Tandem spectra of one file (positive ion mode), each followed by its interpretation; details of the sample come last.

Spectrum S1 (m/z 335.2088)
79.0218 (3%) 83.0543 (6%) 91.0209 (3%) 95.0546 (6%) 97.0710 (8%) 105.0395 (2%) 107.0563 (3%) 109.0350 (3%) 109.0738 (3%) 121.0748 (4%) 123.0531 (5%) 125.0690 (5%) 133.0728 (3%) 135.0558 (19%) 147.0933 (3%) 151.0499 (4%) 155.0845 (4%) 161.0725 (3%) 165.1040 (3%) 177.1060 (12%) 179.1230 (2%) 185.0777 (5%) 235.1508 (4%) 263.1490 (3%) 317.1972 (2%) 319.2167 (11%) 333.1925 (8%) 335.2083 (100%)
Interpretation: Precursor loses H2O to 317.1972. No confident formula. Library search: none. It comes off at 257 s.

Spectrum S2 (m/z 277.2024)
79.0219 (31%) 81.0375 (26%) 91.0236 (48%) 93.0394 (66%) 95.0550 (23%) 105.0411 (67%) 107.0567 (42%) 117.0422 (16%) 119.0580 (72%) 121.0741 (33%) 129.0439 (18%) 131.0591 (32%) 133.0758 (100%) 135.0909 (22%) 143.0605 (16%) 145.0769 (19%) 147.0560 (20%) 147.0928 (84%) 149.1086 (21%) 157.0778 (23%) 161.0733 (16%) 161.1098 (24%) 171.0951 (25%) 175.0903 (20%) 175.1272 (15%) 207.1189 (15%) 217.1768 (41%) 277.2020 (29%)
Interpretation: Fragments with one fitting formula: 135.0909 C8H11N2+, 133.0758 C8H9N2+. No confident formula. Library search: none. It comes off at 259 s.

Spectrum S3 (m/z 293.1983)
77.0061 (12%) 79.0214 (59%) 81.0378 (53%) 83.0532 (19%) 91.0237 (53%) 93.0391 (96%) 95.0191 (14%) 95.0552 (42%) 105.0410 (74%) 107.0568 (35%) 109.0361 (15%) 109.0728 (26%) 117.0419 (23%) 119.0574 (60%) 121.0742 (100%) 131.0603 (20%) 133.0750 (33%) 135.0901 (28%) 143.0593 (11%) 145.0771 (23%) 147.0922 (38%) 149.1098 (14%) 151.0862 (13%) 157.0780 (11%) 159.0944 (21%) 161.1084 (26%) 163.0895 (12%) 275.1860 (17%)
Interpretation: Precursor loses H2O to 275.1860. Fragments with one fitting formula: 147.0922 C9H11N2+, 131.0603 C8H7N2+. No confident formula. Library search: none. It comes off at 257 s.

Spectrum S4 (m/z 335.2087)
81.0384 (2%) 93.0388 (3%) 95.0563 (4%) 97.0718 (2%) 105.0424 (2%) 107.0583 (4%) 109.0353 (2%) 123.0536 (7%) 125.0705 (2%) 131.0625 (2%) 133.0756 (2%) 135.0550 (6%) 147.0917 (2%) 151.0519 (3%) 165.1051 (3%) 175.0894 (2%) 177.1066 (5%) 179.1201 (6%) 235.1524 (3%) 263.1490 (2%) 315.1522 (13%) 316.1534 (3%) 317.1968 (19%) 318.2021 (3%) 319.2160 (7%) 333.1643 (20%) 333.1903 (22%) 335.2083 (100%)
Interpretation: Precursor loses H2O to 317.1968. Fragments with one fitting formula: 147.0917 C9H11N2+, 133.0756 C8H9N2+. No confident formula. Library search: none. It comes off at 259 s.

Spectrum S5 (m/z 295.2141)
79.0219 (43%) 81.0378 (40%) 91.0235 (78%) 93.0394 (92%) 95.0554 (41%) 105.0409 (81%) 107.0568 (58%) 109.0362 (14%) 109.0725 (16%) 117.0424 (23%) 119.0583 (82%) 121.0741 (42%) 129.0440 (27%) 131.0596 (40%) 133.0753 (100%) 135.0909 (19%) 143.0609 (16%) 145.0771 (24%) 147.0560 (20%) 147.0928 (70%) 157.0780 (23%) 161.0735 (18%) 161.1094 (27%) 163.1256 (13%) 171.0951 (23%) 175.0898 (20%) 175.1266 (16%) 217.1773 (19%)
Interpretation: Fragments with one fitting formula: 135.0909 C8H11N2+, 133.0753 C8H9N2+, 131.0596 C8H7N2+. No confident formula. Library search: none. It comes off at 259 s.

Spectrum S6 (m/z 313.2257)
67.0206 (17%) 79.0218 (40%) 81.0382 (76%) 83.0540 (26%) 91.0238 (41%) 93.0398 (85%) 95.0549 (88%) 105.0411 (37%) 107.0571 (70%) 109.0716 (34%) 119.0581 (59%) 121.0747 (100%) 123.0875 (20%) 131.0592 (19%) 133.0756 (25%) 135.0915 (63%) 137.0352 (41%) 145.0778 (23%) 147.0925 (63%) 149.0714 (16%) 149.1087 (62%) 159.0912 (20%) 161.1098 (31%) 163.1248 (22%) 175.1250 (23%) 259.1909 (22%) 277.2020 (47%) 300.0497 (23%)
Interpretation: Fragments with one fitting formula: 159.0912 C10H11N2+, 135.0915 C8H11N2+, 133.0756 C8H9N2+. Often a marker: 159.0912 (tryptophan immonium); isomers are possible. No confident formula. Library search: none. It comes off at 257 s.

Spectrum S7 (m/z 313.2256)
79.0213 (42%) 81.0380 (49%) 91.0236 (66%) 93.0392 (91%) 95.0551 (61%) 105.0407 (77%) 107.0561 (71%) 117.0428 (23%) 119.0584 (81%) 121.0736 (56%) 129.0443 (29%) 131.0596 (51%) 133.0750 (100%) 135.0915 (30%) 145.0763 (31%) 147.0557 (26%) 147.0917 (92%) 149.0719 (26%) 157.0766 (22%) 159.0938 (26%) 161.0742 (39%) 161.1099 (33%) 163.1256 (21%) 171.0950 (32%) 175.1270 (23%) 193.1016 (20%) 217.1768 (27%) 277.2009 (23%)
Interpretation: Fragments with one fitting formula: 147.0917 C9H11N2+, 135.0915 C8H11N2+, 131.0596 C8H7N2+, 129.0443 C8H5N2+. No confident formula. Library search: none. It comes off at 260 s.

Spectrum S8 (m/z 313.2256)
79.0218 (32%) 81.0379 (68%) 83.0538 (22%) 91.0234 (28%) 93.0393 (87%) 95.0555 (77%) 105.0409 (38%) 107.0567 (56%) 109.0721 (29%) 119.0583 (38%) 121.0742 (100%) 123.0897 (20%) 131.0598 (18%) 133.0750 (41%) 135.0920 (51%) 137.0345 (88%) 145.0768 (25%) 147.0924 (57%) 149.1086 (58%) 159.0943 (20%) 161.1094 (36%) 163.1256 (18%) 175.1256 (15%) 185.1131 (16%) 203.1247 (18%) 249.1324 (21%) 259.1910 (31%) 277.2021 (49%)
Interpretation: Fragments with one fitting formula: 135.0920 C8H11N2+, 131.0598 C8H7N2+. No confident formula. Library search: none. It comes off at 256 s.

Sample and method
Species: Arrhenia epichysium
MS platform: impact HD
Study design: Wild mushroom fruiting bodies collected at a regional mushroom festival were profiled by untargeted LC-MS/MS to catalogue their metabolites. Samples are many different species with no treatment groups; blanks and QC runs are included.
Material: mushroom fruiting body tissue
Setting: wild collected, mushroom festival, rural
Extract: methanol
Data set: Mount Pisgah Mushrooms 2019 Samples
